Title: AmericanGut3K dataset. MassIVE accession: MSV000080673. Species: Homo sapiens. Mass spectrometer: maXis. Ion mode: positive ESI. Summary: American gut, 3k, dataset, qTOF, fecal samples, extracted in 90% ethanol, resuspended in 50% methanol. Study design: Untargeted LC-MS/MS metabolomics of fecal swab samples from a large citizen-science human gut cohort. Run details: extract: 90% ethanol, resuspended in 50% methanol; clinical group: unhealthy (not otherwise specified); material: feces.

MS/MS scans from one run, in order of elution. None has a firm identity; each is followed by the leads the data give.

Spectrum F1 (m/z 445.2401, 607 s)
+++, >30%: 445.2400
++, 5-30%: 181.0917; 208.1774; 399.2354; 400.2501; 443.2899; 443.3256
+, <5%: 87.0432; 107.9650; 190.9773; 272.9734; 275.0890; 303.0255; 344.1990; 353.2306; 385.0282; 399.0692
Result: Mass differences fit CH2O2 to 399.2354. By mass alone: 87.0432 C4H7O2+. No confident formula. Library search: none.

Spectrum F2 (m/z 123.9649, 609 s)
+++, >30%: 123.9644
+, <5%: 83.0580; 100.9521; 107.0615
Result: Likely inorganic or metal-containing ion. A better scan would help confirm this. (p = 0.60)

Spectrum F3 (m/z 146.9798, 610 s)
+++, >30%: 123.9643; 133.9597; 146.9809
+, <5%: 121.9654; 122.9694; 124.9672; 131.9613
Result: Likely inorganic or metal-containing ion. (p = 0.80)

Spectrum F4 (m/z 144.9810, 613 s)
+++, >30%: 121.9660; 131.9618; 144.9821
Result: Likely inorganic or metal-containing ion. (p = 0.80)

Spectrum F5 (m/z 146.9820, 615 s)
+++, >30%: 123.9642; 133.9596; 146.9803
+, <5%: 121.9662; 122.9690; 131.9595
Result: Likely inorganic or metal-containing ion. (p = 0.80)

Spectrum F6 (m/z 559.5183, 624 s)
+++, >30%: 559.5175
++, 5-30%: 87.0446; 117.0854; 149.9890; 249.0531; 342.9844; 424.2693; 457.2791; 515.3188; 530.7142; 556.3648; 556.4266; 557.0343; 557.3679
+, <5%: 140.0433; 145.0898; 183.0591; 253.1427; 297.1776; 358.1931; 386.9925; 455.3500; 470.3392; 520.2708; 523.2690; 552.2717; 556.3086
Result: Best ion formula, uncertain: C34H68N2NaO2+. This ion alone may not settle the call.

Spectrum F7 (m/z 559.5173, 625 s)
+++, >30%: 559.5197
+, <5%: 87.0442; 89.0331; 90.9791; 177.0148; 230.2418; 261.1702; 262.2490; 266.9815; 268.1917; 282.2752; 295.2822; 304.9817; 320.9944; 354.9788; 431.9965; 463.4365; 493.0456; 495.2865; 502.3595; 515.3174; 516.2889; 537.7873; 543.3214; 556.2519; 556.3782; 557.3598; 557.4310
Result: Best ion formula, uncertain: C34H68N2NaO2+. This ion alone may not settle the call.

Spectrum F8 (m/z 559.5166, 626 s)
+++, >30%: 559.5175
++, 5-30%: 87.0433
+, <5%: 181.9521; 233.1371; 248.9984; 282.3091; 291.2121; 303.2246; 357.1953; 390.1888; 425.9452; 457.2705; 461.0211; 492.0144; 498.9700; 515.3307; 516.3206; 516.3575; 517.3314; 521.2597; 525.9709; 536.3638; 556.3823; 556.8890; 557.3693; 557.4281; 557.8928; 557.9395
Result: The ion is C34H68N2NaO2+. This ion alone may not settle the call.
